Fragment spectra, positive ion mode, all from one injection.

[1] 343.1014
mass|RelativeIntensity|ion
140.047|5|
145.049|3|
153.053|5|C8H9O3+
181.049|100|C9H9O4+
182.050|8|
199.059|9|C9H11O5+
325.088|11|C15H17O8+
334.063|5|
343.102|12|C15H19O9+ precursor
Interpretation: Tentatively COc1cc(C(=O)OCC2OC(O)C(O)C(O)C2O)cc(OC)c1O or a related isomer (C15H20O10, [M+H-H2O]+). RT = 2.4 min.
Possible structures for C15H20O10 [M+H-H2O]+ (probability): COc1cc(C(=O)OCC2OC(O)C(O)C(O)C2O)cc(OC)c1O 0.59; Benzoic acid + 1O, 2MeO, O-Hex, COc1cc(C(=O)OC2OC(CO)C(O)C(O)C2O)cc(OC)c1O 0.04; other 0.37

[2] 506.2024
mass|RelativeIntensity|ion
97.024|4|
117.032|6|C8H5O+
119.079|5|
137.059|12|C8H9O2+
145.026|29|C9H5O2+
145.064|6|C10H9O+
147.040|7|
161.055|8|
175.037|11|C10H7O3+
177.054|95|C10H9O3+
178.060|12|
207.065|39|C11H11O4+
208.065|11|
213.093|4|
263.109|5|C11H19O7+
300.091|5|C9H18NO10+
311.122|10|
323.128|6|
326.139|100|C19H20NO4+
327.139|19|
328.145|6|
344.150|10|C19H22NO5+
345.100|5|
370.125|5|C20H20NO6+
443.217|4|
467.181|4|
504.212|5|
506.195|5|C25H32NO10+ precursor
Interpretation: Best ion formula, uncertain: C25H32NO10+. RT = 2.5 min

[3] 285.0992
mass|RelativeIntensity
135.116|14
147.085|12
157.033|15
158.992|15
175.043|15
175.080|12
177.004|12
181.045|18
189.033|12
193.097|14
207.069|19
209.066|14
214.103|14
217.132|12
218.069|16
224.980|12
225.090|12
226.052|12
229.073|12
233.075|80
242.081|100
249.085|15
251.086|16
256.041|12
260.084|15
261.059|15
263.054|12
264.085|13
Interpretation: By mass alone: 135.116 C10H15+. RT = 2.5 min

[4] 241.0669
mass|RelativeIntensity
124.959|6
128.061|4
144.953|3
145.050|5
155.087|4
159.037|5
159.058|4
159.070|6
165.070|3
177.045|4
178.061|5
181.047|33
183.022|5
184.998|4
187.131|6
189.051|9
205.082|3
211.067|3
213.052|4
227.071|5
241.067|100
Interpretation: Composition C9H14NaO6+; not identified further. A better scan would help confirm this. RT = 2.5 min

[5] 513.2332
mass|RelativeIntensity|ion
121.064|5|C8H9O+
123.078|5|C8H11O+
149.094|3|
161.095|7|C11H13O+
173.130|4|C13H17+
175.043|3|
183.114|5|C14H15+
187.072|3|
187.108|4|
189.093|6|
201.124|6|
207.068|4|
211.108|5|
219.136|10|C14H19O2+
229.124|7|
247.131|100|C15H19O3+
248.135|11|
249.110|3|
251.128|5|C14H19O4+
265.141|8|C15H21O4+
391.168|4|
409.182|26|C21H29O8+
513.230|3|C25H37O11+ precursor
Interpretation: Ion C25H37O11+, likely [M+H]+ of C25H36O11; structure open. RT = 2.5 min

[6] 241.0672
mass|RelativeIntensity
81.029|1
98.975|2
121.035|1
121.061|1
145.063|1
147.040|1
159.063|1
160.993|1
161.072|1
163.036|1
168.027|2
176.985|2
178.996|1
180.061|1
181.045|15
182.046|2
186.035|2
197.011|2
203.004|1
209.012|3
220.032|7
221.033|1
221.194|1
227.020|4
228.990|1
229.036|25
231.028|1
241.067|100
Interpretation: Composition C9H14NaO6+; not identified further. RT = 2.5 min

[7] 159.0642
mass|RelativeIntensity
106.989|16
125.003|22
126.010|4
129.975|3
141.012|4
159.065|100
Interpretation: Best ion formula, uncertain: C7H11O4+. A better scan would help confirm this. RT = 2.5 min

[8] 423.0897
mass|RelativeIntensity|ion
81.031|1|C3H6NaO+
121.061|1|C6H10NaO+
133.027|1|C8H5O2+
145.058|1|
155.104|1|
175.041|2|
177.027|1|
177.059|2|
185.043|3|C8H9O5+
188.066|1|
189.006|1|
195.032|1|
197.010|1|
201.053|1|C12H9O3+
219.017|2|
226.093|1|
227.047|1|
242.118|1|
254.035|1|
255.039|1|
260.127|1|
336.078|1|
337.089|5|
340.066|1|
372.059|1|
379.101|19|C16H20NaO9+
380.103|3|
423.089|100|C17H20NaO11+ precursor
Interpretation: Ion C17H20NaO11+, likely [M+Na]+ of C17H20O11; structure open. A better scan would help confirm this. RT = 2.5 min

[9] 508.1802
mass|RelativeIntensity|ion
145.050|4|C6H9O4+
147.115|3|
175.035|4|
177.049|4|
181.049|6|C9H9O4+
187.148|4|C14H19+
188.070|36|C11H10NO2+
202.088|3|
207.067|6|
210.090|10|C14H12NO+
211.094|3|
212.069|5|C13H10NO2+
212.110|3|
213.073|3|
213.181|4|
236.135|3|
242.117|81|C15H16NO2+
243.121|17|
260.126|38|C15H18NO3+
261.129|8|
299.094|3|C10H19O10+
326.132|4|
344.189|4|
345.093|4|C18H17O7+
464.192|8|C23H30NO9+
505.198|4|
506.243|5|
508.179|100|C24H30NO11+ precursor
Interpretation: Ion C24H30NO11+, likely [M+H]+ of C24H29NO11; structure open. Likely class: Quinolines and derivatives. RT = 2.5 min

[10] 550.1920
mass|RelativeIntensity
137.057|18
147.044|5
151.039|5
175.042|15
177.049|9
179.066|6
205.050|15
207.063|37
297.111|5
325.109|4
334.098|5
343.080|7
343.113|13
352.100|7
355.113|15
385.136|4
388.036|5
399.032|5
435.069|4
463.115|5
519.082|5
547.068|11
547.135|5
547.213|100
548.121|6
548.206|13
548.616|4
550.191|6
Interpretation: Composition C26H32NO12+; not identified further. A better scan would help confirm this. Some main peaks are unassigned, so the spectrum may be mixed. RT = 2.6 min

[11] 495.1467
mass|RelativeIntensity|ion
127.035|3|C4H8NaO3+
148.048|5|
163.040|4|
165.054|3|C9H9O3+
175.038|4|C10H7O3+
179.067|4|C8H12NaO3+
181.050|8|C9H9O4+
207.062|16|C9H12NaO4+
208.067|4|
231.058|3|
259.101|5|C8H19O9+
313.122|3|C13H22NaO7+
339.075|3|
339.119|4|
343.083|5|
355.115|3|
357.058|3|C18H13O8+
357.096|3|
369.114|4|
373.096|9|
391.097|11|
392.103|4|
409.115|31|
410.122|4|
457.108|3|
475.119|6|
493.128|3|
495.146|100|C21H28NaO12+ precursor
Interpretation: Ion C21H28NaO12+, likely [M+Na]+ of C21H28O12; structure open. Likely class: Cinnamic acids and derivatives. RT = 2.6 min.
Possible structures for C21H28O12 [M+Na]+ (probability): COc1cc(C=CC(=O)OCC2OC(OC(C)(C)C(=O)O)C(O)C(O)C2O)cc(OC)c1O 0.38; other 0.62

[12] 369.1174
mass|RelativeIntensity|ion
83.048|5|C5H7O+
121.027|4|C7H5O2+
122.037|4|
127.035|5|
127.073|5|
147.046|4|
164.045|5|
174.104|5|
175.035|23|
192.044|5|
206.066|4|
207.063|100|C11H11O4+
251.059|5|
262.076|4|
266.093|6|
284.044|4|
293.080|6|
307.124|5|
308.132|5|
322.950|5|
326.055|7|
326.079|14|
349.205|6|
350.134|10|
351.134|8|
352.121|4|
367.162|6|
369.121|18|
Interpretation: Best ion formula, uncertain: C17H21O9+. RT = 2.6 min

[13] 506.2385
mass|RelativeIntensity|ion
81.031|11|
137.061|11|
145.068|9|
161.059|37|C10H9O2+
162.060|8|
193.098|9|
207.062|20|
213.089|8|C14H13O2+
258.109|10|
338.175|8|C21H24NO3+
357.165|9|C21H25O5+
359.187|8|
375.178|60|C21H27O6+
376.180|8|
407.181|12|C25H27O5+
409.200|8|C25H29O5+
425.193|55|C25H29O6+
426.195|26|
427.210|26|C25H31O6+
435.160|9|C22H27O9+
453.178|10|
462.234|30|
463.236|8|
471.200|100|C26H31O8+
472.158|10|
472.204|19|
489.222|8|
490.225|10|
Interpretation: Best ion formula, uncertain: C26H36NO9+. RT = 2.6 min

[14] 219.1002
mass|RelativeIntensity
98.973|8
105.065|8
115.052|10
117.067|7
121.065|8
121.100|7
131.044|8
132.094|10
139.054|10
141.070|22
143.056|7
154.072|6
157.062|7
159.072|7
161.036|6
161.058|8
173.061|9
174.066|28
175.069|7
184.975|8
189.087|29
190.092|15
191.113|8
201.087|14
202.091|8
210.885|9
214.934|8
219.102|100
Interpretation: Composition C13H15O3+; not identified further. A better scan would help confirm this. RT = 2.7 min

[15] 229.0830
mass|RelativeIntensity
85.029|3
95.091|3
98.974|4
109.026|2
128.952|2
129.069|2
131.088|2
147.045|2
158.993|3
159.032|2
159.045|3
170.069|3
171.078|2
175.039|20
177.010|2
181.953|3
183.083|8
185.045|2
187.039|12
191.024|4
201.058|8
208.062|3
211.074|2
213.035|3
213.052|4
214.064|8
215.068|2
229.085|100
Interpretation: Best ion formula, uncertain: C12H14NaO3+. A better scan would help confirm this. RT = 2.7 min

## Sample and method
Source: Citrus sinensis
MS platform: maXis 4G
Study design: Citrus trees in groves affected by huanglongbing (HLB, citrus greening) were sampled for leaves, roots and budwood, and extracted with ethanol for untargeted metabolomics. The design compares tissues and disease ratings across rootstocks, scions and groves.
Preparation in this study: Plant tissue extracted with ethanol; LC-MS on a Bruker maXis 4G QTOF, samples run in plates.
Sample metadata: strain: Valencia; material: Leaf; hlb disease rating: 5; genotype: rootstock: Swingle
Dataset: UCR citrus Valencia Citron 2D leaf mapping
